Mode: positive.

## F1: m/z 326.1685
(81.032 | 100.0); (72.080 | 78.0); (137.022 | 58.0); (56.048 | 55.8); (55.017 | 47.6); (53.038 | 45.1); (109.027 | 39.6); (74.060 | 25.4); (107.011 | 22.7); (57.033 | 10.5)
Fragments with one fitting formula: 74.060 C3H8NO+, 72.080 C4H10N+, 57.033 C3H5O+, 56.048 C3H6N+, 55.017 C3H3O+. Retention time: 0.6 min.

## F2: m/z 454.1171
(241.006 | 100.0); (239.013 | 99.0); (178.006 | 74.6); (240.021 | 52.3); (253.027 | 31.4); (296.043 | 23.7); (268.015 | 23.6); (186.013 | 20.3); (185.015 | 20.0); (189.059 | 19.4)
No confident match or formula. Retention time: 1.2 min.

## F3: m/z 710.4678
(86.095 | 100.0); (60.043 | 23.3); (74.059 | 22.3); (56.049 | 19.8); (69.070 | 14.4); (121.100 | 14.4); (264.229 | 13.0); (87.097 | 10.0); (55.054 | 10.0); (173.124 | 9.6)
Fragments with one fitting formula: 86.095 C5H12N+, 74.059 C3H8NO+, 69.070 C5H9+, 60.043 C2H6NO+, 56.049 C3H6N+, 55.054 C4H7+. Often a marker: 86.095 (leucine or isoleucine immonium); isomers are possible. Retention time: 2.5 min.

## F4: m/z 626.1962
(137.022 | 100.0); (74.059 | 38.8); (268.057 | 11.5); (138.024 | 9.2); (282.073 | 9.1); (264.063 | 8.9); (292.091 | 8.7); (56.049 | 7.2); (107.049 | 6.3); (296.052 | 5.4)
Fragments with one fitting formula: 74.059 C3H8NO+, 56.049 C3H6N+. Retention time: 1.2 min.

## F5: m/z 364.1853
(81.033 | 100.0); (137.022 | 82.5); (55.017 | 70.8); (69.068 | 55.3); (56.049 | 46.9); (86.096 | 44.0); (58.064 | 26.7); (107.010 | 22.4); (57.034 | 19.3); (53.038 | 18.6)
Ranked ion formulas (unconfirmed): C18H26N3O5+ (92% of fragment height). Fragments with one fitting formula: 86.096 C5H12N+, 69.068 C5H9+, 58.064 C3H8N+, 57.034 C3H5O+, 56.049 C3H6N+, 55.017 C3H3O+. Often a marker: 86.096 (leucine or isoleucine immonium); isomers are possible. Retention time: 1.5 min.

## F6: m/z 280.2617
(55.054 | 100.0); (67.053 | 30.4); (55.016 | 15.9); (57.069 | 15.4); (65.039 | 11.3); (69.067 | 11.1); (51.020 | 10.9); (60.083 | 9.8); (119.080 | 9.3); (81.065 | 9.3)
Ion formula C18H34NO+; adduct and structure open. A better scan would help confirm this. Retention time: 2.8 min.
Assigned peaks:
- m/z 67.053 C5H7+
- m/z 65.039 C5H5+
- m/z 57.069 C4H9+
- m/z 55.054 C4H7+

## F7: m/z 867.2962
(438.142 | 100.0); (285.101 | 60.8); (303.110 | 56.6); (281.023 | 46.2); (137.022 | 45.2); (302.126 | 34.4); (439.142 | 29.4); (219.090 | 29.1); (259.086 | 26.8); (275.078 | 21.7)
No annotation. Retention time: 1.6 min.

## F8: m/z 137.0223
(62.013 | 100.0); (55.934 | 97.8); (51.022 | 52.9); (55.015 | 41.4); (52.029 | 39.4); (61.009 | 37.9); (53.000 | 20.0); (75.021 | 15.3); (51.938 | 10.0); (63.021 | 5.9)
Ion formula C7H5O3+; adduct and structure open. A better scan would help confirm this. Some main peaks are unassigned, so the spectrum may be mixed. Retention time: 1.4 min.

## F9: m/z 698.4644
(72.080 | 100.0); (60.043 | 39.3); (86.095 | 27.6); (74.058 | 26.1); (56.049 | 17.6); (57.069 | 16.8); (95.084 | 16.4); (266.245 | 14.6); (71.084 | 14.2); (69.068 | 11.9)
Tentative composition C35H64N5O9+. Retention time: 2.6 min.
Assigned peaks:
- m/z 266.245 C17H32NO+
- m/z 95.084 C7H11+
- m/z 86.095 C5H12N+
- m/z 72.080 C4H10N+
- m/z 71.084 C5H11+
- m/z 60.043 C2H6NO+
- m/z 57.069 C4H9+
- m/z 56.049 C3H6N+

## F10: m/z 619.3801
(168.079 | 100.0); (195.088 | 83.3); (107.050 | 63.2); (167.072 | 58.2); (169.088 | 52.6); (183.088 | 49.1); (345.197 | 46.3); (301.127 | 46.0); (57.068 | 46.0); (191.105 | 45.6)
Tentative composition C41H51N2O3+. A better scan would help confirm this. Retention time: 3.0 min.
Assigned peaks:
- m/z 345.197 C23H25N2O+
- m/z 191.105 C12H15O2+
- m/z 168.079 C12H10N+
- m/z 107.050 C7H7O+
- m/z 57.068 C4H9+

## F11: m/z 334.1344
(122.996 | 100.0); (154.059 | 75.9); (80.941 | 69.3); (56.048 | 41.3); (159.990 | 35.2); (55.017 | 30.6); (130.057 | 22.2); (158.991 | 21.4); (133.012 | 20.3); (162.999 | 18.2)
Fragments with one fitting formula: 56.048 C3H6N+, 55.017 C3H3O+. Retention time: 0.7 min.

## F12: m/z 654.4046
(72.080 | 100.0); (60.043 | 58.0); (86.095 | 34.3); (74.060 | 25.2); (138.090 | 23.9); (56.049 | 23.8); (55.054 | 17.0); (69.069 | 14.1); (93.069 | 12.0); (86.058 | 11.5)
Tentatively Stephensiolide E, CCCCCCC=CCCCC(=O)NC1C(=O)NC(CO)C(=O)NC(CO)C(=O)NC(C(C)C)C(=O)NC(C(C)C)C(=O)OC1C or a related isomer (C32H55N5O9, [M+H]+). A better scan would help confirm this. Retention time: 2.2 min.
Candidates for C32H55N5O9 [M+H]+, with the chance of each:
- Stephensiolide E, CCCCCCC=CCCCC(=O)NC1C(=O)NC(CO)C(=O)NC(CO)C(=O)NC(C(C)C)C(=O)NC(C(C)C)C(=O)OC1C: 24%
- none of these: 76%
Assigned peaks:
- m/z 138.090 C8H12NO+
- m/z 93.069 C7H9+
- m/z 86.095 C5H12N+
- m/z 74.060 C3H8NO+
- m/z 72.080 C4H10N+
- m/z 69.069 C5H9+
- m/z 60.043 C2H6NO+
- m/z 56.049 C3H6N+
- m/z 55.054 C4H7+

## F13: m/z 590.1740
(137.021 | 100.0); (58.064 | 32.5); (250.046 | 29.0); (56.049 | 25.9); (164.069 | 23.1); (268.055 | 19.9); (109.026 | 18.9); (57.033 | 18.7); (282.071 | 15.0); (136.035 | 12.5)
Fragments with one fitting formula: 58.064 C3H8N+, 57.033 C3H5O+, 56.049 C3H6N+. Retention time: 1.5 min.

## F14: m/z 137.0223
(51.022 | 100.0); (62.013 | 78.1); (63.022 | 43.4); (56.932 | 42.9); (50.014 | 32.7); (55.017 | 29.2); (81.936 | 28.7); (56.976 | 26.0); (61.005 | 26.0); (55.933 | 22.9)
Ion formula C7H5O3+; adduct and structure open. A better scan would help confirm this. Some main peaks are unassigned, so the spectrum may be mixed. Retention time: 0.7 min.

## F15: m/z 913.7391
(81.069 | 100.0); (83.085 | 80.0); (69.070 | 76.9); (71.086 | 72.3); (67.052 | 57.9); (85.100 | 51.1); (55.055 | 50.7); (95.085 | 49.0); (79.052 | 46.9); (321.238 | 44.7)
Tentative composition C55H102NaO8+. Retention time: 3.4 min.
Assigned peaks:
- m/z 321.238 C18H34NaO3+
- m/z 95.085 C7H11+
- m/z 85.100 C6H13+
- m/z 83.085 C6H11+
- m/z 81.069 C6H9+
- m/z 71.086 C5H11+
- m/z 69.070 C5H9+
- m/z 55.055 C4H7+

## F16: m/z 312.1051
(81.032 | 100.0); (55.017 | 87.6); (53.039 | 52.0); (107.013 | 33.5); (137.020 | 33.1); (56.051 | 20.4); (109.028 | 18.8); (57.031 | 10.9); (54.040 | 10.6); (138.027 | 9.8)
Tentative composition C14H18NO7+. Retention time: 1.3 min.
Assigned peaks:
- m/z 109.028 C6H5O2+
- m/z 81.032 C5H5O+
- m/z 55.017 C3H3O+
- m/z 53.039 C4H5+

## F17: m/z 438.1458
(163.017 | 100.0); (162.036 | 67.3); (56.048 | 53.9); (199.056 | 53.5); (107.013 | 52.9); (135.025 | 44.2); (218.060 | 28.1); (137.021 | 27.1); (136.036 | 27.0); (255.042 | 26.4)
Ranked ion formulas (unconfirmed): C23H24N3O4S+ (100% of fragment height). Fragments with one fitting formula: 56.048 C3H6N+. Retention time: 1.5 min.

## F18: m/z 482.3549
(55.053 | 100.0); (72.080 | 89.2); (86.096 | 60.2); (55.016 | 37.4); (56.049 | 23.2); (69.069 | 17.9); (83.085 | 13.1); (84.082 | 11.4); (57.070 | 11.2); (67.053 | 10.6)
Ranked ion formulas (unconfirmed): C24H53NO6P+ (80% of fragment height). Fragments with one fitting formula: 86.096 C5H12N+, 84.082 C5H10N+, 83.085 C6H11+, 72.080 C4H10N+, 69.069 C5H9+, 57.070 C4H9+, 56.049 C3H6N+, 55.053 C4H7+, 55.016 C3H3O+. Often a marker: 86.096 (leucine or isoleucine immonium); isomers are possible. Retention time: 2.4 min.

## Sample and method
Organism or sample type: Antarctic bacteria
MS platform: Agilent QTOF
This injection: treatment: lipopolysaccharide (LPS); medium: CGA
Title: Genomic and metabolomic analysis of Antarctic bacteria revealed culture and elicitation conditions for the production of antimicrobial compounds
